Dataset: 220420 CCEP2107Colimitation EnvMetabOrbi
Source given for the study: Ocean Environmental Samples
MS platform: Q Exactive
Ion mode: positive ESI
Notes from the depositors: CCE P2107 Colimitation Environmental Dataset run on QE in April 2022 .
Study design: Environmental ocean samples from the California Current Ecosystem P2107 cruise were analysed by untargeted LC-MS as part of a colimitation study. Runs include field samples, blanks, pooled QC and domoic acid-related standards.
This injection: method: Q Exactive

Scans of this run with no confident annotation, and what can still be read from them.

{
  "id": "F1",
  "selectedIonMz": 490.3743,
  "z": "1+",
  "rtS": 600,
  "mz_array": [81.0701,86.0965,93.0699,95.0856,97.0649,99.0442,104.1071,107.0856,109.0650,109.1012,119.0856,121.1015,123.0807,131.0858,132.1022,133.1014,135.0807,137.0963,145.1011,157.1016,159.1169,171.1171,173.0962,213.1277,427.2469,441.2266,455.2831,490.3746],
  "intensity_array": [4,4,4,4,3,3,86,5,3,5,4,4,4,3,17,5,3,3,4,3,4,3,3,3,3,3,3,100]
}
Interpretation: [M+H]+ of C26H51NO7; a weak lead is LDGCC 16:0, CCCCCCCCCCCCCCCC(=O)OCC(O)COC(OCC[N+](C)(C)C)C(=O)[O-] or something close to it.
Fragment ions: 81.0701 C6H9+ | 86.0965 C5H12N+ | 93.0699 C7H9+ | 95.0856 C7H11+ | 104.1071 C5H14NO+ | 107.0856 C8H11+ | 109.1012 C8H13+ | 119.0856 C9H11+ | 121.1015 C9H13+ | 123.0807 C8H11O+ | 132.1022 C6H14NO2+ | 133.1014 C10H13+ | 145.1011 C11H13+ | 159.1169 C12H15+ | 171.1171 C13H15+ | 490.3746 C26H52NO7+ (precursor)
Ranked candidates for C26H51NO7 [M+H]+: LDGCC 16:0, CCCCCCCCCCCCCCCC(=O)OCC(O)COC(OCC[N+](C)(C)C)C(=O)[O-] (0.68) | other (0.32)

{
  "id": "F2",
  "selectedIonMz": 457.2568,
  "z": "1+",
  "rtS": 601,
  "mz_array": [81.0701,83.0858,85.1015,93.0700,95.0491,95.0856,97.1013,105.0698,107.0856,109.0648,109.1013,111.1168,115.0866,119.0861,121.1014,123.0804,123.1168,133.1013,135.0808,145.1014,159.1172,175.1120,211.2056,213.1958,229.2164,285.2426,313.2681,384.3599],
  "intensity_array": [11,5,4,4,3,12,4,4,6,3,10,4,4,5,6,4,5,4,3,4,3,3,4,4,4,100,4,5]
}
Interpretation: Likely the lipid LPG 14:0 (C20H41O9P, [M+H]+).
Fragment ions: 81.0701 C6H9+ | 83.0858 C6H11+ | 85.1015 C6H13+ | 93.0700 C7H9+ | 95.0856 C7H11+ | 107.0856 C8H11+ | 109.1013 C8H13+ | 119.0861 C9H11+ | 121.1014 C9H13+ | 123.1168 C9H15+ | 145.1014 C11H13+ | 285.2426 C17H33O3+

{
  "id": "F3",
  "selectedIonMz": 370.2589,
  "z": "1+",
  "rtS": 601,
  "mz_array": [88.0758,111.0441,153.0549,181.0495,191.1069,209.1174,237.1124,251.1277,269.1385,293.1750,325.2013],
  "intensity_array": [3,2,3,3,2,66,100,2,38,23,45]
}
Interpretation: Tentative composition C20H36NO5+.
Fragment ions: 209.1174 C12H17O3+ | 269.1385 C14H21O5+ | 293.1750 C17H25O4+ loss of C3H11NO | 325.2013 C18H29O5+ loss of C2H7N

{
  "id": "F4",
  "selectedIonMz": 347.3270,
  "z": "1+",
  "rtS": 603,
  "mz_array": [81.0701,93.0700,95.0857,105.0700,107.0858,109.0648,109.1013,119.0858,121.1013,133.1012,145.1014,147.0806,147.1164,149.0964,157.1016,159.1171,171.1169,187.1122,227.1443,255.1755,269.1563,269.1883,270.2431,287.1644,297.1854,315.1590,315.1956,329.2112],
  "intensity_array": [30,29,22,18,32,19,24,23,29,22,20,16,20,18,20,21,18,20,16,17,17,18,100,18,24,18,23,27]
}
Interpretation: Ranked ion formulas (unconfirmed): C19H43N2O3+ (77% of fragment height). Low-mass fragments fit 145.1014 C11H13+, 133.1012 C10H13+, 121.1013 C9H13+, 119.0858 C9H11+, 109.1013 C8H13+, 109.0648 C7H9O+, 107.0858 C8H11+, 105.0700 C8H9+, 95.0857 C7H11+, 93.0700 C7H9+, 81.0701 C6H9+.

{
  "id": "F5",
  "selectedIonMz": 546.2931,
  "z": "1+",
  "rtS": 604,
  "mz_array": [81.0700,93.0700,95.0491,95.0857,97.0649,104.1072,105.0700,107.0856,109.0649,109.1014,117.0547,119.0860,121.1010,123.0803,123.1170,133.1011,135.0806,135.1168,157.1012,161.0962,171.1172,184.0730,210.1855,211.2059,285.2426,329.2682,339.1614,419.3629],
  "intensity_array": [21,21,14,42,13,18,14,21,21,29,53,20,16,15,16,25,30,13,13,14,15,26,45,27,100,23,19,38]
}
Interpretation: Ion formula C23H48NO11S+; adduct and structure open. This scan alone may not settle the call.
Fragment ions: 81.0700 C6H9+ | 93.0700 C7H9+ | 95.0491 C6H7O+ | 95.0857 C7H11+ | 97.0649 C6H9O+ | 105.0700 C8H9+ | 107.0856 C8H11+ | 109.0649 C7H9O+ | 109.1014 C8H13+ | 117.0547 C5H9O3+ | 119.0860 C9H11+ | 121.1010 C9H13+ | 123.0803 C8H11O+ | 123.1170 C9H15+ | 133.1011 C10H13+ | 135.0806 C9H11O+ | 135.1168 C10H15+ | 157.1012 C12H13+ | 161.0962 C11H13O+ | 171.1172 C13H15+ | 184.0730 C9H12O4+• | 210.1855 C13H24NO+ | 211.2059 C14H27O+ | 285.2426 C17H33O3+ | 329.2682 C19H37O4+

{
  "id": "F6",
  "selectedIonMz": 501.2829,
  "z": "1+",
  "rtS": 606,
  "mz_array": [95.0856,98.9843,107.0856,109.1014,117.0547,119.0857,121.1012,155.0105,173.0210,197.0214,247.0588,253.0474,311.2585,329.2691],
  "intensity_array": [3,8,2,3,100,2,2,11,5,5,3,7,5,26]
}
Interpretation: A weak lead: LPG 16:0;O, C22H45O10P, [M+H]+.
Fragment ions: 98.9843 H4O4P+ | 117.0547 C5H9O3+ | 155.0105 C3H8O5P+ | 173.0210 C3H10O6P+ | 197.0214 C5H10O6P+ | 253.0474 C8H14O7P+ | 311.2585 C19H35O3+ | 329.2691 C19H37O4+

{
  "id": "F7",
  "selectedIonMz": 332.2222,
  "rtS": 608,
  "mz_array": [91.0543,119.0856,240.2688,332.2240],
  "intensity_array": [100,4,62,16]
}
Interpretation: Tentative composition C20H30NO3+.
Fragment ions: 91.0543 C7H7+ | 332.2240 C20H30NO3+ (precursor)

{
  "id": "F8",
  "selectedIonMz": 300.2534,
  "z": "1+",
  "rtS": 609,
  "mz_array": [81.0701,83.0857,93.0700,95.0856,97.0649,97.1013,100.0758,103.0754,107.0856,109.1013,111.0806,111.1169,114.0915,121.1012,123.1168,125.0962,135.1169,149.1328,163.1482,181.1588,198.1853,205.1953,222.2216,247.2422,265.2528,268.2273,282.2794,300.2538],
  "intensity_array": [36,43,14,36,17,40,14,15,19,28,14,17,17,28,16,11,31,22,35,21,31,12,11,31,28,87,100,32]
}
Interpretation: Ion formula C17H34NO3+; adduct and structure open.
Fragment ions: 81.0701 C6H9+ | 83.0857 C6H11+ | 93.0700 C7H9+ | 95.0856 C7H11+ | 97.0649 C6H9O+ | 97.1013 C7H13+ | 100.0758 C5H10NO+ | 103.0754 C5H11O2+ | 107.0856 C8H11+ | 109.1013 C8H13+ | 111.0806 C7H11O+ | 111.1169 C8H15+ | 114.0915 C6H12NO+ | 121.1012 C9H13+ | 123.1168 C9H15+ | 125.0962 C8H13O+ | 135.1169 C10H15+ | 149.1328 C11H17+ | 163.1482 C12H19+ | 181.1588 C12H21O+ | 198.1853 C12H24NO+ | 205.1953 C15H25+ loss of C2H9NO3 | 222.2216 C15H28N+ loss of C2H6O3 | 268.2273 C16H30NO2+ loss of CH4O | 300.2538 C17H34NO3+ (precursor)

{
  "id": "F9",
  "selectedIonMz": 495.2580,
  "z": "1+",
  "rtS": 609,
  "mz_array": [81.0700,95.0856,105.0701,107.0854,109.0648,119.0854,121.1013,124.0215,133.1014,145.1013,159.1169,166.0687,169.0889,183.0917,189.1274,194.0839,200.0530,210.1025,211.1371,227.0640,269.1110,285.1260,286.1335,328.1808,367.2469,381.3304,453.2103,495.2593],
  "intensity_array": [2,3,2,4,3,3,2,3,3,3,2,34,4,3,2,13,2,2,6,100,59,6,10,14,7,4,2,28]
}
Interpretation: Tentative composition C31H35N4S+.
Fragment ions: 166.0687 C9H12NS+ | 194.0839 C13H10N2+• | 227.0640 C13H11N2S+ | 269.1110 C16H17N2S+ | 286.1335 C19H16N3+ | 328.1808 C22H22N3+ | 495.2593 C31H35N4S+ (precursor)

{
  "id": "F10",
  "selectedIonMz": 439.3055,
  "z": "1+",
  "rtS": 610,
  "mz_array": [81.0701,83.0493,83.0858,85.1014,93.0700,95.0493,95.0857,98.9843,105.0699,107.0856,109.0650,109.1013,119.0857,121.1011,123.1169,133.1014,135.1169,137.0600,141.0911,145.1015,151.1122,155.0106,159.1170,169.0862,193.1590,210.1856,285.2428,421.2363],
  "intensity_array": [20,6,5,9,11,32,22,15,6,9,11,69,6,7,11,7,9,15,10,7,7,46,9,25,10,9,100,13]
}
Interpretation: C25H43O6+; most likely C25H42O6 as [M+H]+. No structure assigned. This scan alone may not settle the call.
Fragment ions: 81.0701 C6H9+ | 83.0493 C5H7O+ | 83.0858 C6H11+ | 85.1014 C6H13+ | 93.0700 C7H9+ | 95.0493 C6H7O+ | 95.0857 C7H11+ | 105.0699 C8H9+ | 107.0856 C8H11+ | 109.0650 C7H9O+ | 109.1013 C8H13+ | 119.0857 C9H11+ | 121.1011 C9H13+ | 123.1169 C9H15+ | 133.1014 C10H13+ | 135.1169 C10H15+ | 137.0600 C8H9O2+ | 141.0911 C8H13O2+ | 145.1015 C11H13+ | 151.1122 C10H15O+ | 159.1170 C12H15+ | 169.0862 C9H13O3+ | 193.1590 C13H21O+ | 285.2428 C17H33O3+

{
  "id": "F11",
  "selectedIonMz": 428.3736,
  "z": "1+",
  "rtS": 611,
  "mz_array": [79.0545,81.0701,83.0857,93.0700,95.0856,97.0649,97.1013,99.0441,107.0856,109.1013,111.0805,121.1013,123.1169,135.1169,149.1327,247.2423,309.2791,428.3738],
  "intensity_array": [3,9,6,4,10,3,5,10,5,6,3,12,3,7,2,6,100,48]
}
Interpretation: C25H50NO4+; most likely C25H50NO4 as [M]+. No structure assigned.
Fragment ions: 81.0701 C6H9+ | 83.0857 C6H11+ | 93.0700 C7H9+ | 95.0856 C7H11+ | 97.1013 C7H13+ | 99.0441 C5H7O2+ | 107.0856 C8H11+ | 109.1013 C8H13+ | 121.1013 C9H13+ | 135.1169 C10H15+ | 309.2791 C20H37O2+ | 428.3738 C25H50NO4+ (precursor)

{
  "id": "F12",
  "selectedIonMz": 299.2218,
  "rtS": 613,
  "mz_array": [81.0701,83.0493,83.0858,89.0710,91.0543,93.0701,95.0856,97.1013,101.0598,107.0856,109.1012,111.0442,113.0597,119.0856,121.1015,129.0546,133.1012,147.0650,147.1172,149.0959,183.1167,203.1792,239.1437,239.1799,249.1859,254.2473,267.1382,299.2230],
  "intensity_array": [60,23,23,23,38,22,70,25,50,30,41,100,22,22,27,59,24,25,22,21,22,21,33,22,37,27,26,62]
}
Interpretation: C17H31O4+; most likely C17H30O4 as [M+H]+. No structure assigned. Class: Fatty Acyls.
Fragment ions: 81.0701 C6H9+ | 83.0493 C5H7O+ | 83.0858 C6H11+ | 91.0543 C7H7+ | 93.0701 C7H9+ | 95.0856 C7H11+ | 97.1013 C7H13+ | 101.0598 C5H9O2+ | 107.0856 C8H11+ | 109.1012 C8H13+ | 111.0442 C6H7O2+ | 113.0597 C6H9O2+ | 119.0856 C9H11+ | 121.1015 C9H13+ | 129.0546 C6H9O3+ | 133.1012 C10H13+ | 147.0650 C6H11O4+ | 147.1172 C11H15+ | 149.0959 C10H13O+ | 183.1167 C14H15+ | 203.1792 C15H23+ loss of C2H8O4 | 249.1859 C16H25O2+ loss of CH6O2 | 299.2230 C17H31O4+ (precursor)

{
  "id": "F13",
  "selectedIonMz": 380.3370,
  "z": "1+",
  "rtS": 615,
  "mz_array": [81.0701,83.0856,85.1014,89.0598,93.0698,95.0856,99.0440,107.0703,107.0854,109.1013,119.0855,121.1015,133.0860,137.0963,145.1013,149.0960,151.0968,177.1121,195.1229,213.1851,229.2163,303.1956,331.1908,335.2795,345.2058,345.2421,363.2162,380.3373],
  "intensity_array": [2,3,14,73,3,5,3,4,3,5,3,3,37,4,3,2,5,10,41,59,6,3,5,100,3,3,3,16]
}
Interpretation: Likely 3,6,9,12-Tetraoxatetracosan-1-ol, CCCCCCCCCCCCOCCOCCOCCOCCO or a close isomer (C20H42O5, [M+NH4]+).
Fragment ions: 85.1014 C6H13+ | 95.0856 C7H11+ | 107.0703 C4H11O3+ | 109.1013 C8H13+ | 151.0968 C6H15O4+ | 195.1229 C8H19O5+ | 335.2795 C18H39O5+ loss of C2H7N | 380.3373 C20H46NO5+ (precursor)
Ranked candidates for C20H42O5 [M+NH4]+: 3,6,9,12-Tetraoxatetracosan-1-ol, CCCCCCCCCCCCOCCOCCOCCOCCO (0.27) | other (0.73)

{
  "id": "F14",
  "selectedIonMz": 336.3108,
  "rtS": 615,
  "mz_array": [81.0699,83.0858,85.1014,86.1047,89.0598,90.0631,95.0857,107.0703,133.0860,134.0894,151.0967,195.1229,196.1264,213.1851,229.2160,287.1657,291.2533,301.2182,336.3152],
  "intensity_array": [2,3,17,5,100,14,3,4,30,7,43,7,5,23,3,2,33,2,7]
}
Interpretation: Likely Triethylene Glycol Monododecyl Ether, CCCCCCCCCCCCOCCOCCOCCO or a close isomer (C18H38O4, [M+NH4]+).
Fragment ions: 85.1014 C6H13+ | 107.0703 C4H11O3+ | 151.0967 C6H15O4+ | 291.2533 C16H35O4+ loss of C2H7N | 336.3152 C18H42NO4+ (precursor)
Ranked candidates for C18H38O4 [M+NH4]+: Triethylene Glycol Monododecyl Ether, CCCCCCCCCCCCOCCOCCOCCO (0.44) | other (0.56)

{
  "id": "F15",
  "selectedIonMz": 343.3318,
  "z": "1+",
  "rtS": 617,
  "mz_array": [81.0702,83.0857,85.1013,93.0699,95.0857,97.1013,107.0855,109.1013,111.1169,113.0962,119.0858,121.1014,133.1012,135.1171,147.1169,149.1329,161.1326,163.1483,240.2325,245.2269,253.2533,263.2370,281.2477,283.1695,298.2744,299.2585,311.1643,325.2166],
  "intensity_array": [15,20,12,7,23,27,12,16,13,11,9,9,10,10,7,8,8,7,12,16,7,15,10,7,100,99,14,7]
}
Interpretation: Neutral losses: C2H7N to 298.2744. Low-mass fragments fit 135.1171 C10H15+, 133.1012 C10H13+, 121.1014 C9H13+, 119.0858 C9H11+, 113.0962 C7H13O+, 111.1169 C8H15+, 109.1013 C8H13+, 107.0855 C8H11+, 97.1013 C7H13+, 95.0857 C7H11+, 93.0699 C7H9+, 85.1013 C6H13+, 83.0857 C6H11+, 81.0702 C6H9+.

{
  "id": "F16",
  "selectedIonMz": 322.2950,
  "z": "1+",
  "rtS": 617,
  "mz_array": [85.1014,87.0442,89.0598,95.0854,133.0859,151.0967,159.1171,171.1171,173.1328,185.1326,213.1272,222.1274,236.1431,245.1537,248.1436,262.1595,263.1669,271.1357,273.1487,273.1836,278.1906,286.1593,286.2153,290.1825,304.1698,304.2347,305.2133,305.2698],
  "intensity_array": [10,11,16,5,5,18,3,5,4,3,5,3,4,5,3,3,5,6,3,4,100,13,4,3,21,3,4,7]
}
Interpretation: Tentative composition C17H40NO4+. Much of the strong signal is not assigned to this ion.

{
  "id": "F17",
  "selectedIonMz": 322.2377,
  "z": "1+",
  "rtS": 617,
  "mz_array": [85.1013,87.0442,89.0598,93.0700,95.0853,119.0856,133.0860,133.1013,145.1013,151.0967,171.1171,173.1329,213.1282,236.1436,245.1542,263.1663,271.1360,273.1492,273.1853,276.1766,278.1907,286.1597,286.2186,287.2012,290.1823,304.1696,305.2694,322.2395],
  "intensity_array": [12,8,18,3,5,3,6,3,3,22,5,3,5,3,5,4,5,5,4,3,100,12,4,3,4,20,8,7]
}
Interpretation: C19H32NO3+; most likely C19H28O3 as [M+NH4]+. No structure assigned. Much of the strong signal is not assigned to this ion.

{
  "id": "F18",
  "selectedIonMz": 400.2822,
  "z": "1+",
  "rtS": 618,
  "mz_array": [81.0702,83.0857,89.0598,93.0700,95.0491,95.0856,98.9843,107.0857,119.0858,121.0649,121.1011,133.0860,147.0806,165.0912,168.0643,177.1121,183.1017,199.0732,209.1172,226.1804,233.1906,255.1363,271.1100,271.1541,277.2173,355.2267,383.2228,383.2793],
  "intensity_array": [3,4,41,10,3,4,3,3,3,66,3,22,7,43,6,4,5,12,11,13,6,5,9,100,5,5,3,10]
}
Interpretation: Low-mass fragments fit 165.0912 C10H13O2+, 133.0860 C6H13O3+, 121.0649 C8H9O+, 93.0700 C7H9+, 89.0598 C4H9O2+. Often a marker: 133.0860 (polyethylene glycol unit), 89.0598 (polyethylene glycol unit); isomers are possible.

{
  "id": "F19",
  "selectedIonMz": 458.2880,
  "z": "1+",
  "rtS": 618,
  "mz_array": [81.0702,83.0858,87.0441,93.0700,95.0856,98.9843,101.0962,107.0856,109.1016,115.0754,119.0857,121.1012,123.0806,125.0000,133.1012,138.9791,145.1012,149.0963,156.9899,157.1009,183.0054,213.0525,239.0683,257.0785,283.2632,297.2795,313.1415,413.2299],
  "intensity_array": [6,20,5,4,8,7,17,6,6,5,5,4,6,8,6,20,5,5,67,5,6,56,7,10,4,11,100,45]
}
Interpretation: Ranked ion formulas (unconfirmed): C20H45NO8P+ (100% of fragment height). Neutral losses: C2H7N to 413.2299. Low-mass fragments fit 157.1009 C12H13+, 133.1012 C10H13+, 123.0806 C8H11O+, 119.0857 C9H11+, 109.1016 C8H13+, 107.0856 C8H11+, 101.0962 C6H13O+, 95.0856 C7H11+, 87.0441 C4H7O2+, 83.0858 C6H11+, 81.0702 C6H9+.
